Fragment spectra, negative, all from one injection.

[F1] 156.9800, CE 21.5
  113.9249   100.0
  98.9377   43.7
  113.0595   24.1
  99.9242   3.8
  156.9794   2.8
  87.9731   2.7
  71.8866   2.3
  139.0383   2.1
Likely inorganic or metal-containing ion. The spectrum may be mixed. Observed at 26.3 min.

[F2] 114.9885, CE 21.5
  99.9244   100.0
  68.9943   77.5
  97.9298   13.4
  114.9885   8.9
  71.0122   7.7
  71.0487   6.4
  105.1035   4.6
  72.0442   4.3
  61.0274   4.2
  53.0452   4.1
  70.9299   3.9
Likely inorganic or metal-containing ion. A better scan would help confirm this. The spectrum may be mixed. Observed at 26.2 min.

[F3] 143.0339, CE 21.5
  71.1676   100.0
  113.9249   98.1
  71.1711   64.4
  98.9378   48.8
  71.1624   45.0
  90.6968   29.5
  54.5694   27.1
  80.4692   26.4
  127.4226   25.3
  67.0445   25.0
Likely inorganic or metal-containing ion. A better scan would help confirm this. The spectrum may be mixed. Observed at 26.3 min.

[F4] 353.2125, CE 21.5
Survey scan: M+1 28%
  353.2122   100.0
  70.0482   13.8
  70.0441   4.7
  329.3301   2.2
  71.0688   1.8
Ion formula probably C23H29O3-. A better scan would help confirm this. Observed at 26.3 min.

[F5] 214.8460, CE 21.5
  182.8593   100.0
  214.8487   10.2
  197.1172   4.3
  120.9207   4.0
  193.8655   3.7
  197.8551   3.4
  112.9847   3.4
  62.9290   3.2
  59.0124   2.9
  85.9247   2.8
Likely inorganic or metal-containing ion. A better scan would help confirm this. The spectrum may be mixed. Observed at 26.2 min.

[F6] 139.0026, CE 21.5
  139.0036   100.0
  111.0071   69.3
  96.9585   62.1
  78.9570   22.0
C6H3O4-; most likely C6H4O4 as [M-H]-. No structure assigned. The spectrum may be mixed. Observed at 26.2 min.

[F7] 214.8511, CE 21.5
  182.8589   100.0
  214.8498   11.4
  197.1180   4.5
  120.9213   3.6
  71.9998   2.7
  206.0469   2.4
Likely inorganic or metal-containing ion. The spectrum may be mixed. Observed at 26.2 min.

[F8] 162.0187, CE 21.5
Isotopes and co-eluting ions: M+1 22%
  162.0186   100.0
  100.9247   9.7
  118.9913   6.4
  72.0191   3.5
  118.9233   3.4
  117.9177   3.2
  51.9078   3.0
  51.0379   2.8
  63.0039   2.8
Likely inorganic or metal-containing ion. Observed at 26.2 min.

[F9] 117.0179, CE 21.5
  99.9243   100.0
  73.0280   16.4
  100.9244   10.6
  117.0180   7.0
Likely inorganic or metal-containing ion. The spectrum may be mixed. Observed at 26.1 min.

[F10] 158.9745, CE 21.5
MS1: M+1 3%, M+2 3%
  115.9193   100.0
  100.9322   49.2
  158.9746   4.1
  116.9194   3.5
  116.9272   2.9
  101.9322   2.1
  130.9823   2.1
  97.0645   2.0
Likely inorganic or metal-containing ion. Observed at 26.3 min.

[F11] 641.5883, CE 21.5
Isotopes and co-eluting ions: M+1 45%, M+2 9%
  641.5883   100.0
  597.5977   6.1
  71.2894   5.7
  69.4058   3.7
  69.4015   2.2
Ion formula probably C43H77O3-. A better scan would help confirm this. Observed at 26.2 min.

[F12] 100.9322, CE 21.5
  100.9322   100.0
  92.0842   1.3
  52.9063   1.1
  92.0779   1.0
Likely inorganic or metal-containing ion. A better scan would help confirm this. Observed at 26.3 min.

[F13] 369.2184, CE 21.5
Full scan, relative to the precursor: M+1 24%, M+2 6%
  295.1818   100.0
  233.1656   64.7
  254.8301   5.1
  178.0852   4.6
Ion formula probably C22H29N2O3-. Observed at 26.3 min.
Annotated peaks: 295.1818 C19H23N2O- loss of C3H6O2; 233.1656 C14H21N2O-

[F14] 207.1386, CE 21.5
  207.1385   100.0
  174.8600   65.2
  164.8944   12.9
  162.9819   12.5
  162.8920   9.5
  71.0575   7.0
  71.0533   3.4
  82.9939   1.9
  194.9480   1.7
Likely inorganic or metal-containing ion. The spectrum may be mixed. Observed at 26.2 min.

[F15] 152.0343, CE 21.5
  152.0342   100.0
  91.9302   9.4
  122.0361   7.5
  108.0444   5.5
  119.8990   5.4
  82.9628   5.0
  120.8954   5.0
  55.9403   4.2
Likely inorganic or metal-containing ion. A better scan would help confirm this. Observed at 26.2 min.

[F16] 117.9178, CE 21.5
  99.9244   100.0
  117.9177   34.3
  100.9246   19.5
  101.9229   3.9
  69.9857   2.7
Likely inorganic or metal-containing ion. A better scan would help confirm this. The spectrum may be mixed. Observed at 26.2 min.

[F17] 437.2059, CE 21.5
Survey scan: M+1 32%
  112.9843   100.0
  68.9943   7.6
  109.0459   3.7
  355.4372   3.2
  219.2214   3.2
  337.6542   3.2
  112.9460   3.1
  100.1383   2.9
Ion formula probably C23H30N2NaO5-. Another ion of the same compound would help confirm this. Observed at 26.2 min.

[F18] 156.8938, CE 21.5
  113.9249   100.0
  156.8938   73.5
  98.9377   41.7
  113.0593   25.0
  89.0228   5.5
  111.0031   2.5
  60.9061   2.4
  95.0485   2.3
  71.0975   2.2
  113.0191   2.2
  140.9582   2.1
Likely inorganic or metal-containing ion. The spectrum may be mixed. Observed at 26.2 min.

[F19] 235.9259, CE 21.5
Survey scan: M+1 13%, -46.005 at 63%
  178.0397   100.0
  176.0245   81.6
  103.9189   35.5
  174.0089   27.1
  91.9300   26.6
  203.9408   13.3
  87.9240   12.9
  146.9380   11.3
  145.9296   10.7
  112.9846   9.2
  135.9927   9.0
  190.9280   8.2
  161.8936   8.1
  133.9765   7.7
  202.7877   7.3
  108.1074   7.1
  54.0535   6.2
Likely inorganic or metal-containing ion. Observed at 26.2 min.

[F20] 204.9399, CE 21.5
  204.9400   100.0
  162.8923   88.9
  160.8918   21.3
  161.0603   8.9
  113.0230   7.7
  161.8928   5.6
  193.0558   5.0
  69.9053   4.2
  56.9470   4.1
Likely inorganic or metal-containing ion. A better scan would help confirm this. Observed at 26.2 min.

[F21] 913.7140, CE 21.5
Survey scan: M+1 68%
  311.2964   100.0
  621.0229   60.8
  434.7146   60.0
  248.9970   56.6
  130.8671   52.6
[M+HCOO]- of C55H96O7; a weak lead is CCCCCCCCCCCCCCCCCCCC(=O)OCC1OC(OC2CCC3(C)C(=CCC4C3CCC3(C)C(C(C)C=CC(CC)C(C)C)CCC43)C2)C(O)C(O)C1O or something close to it. Much of the strong signal is not assigned to this ion. Observed at 26.3 min.

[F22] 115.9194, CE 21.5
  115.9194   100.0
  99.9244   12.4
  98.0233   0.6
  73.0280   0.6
Likely inorganic or metal-containing ion. Observed at 26.3 min.

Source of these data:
Organism: Solanum lycopersicum
Acquired on: Thermo Q Exactive Plus Orbitrap
Method: C30 reversed phase, negative mode
Strain: Moneymaker
Treatment: hypoxia (48 h waterlogging)
Extract: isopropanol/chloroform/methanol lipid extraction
Material: roots
This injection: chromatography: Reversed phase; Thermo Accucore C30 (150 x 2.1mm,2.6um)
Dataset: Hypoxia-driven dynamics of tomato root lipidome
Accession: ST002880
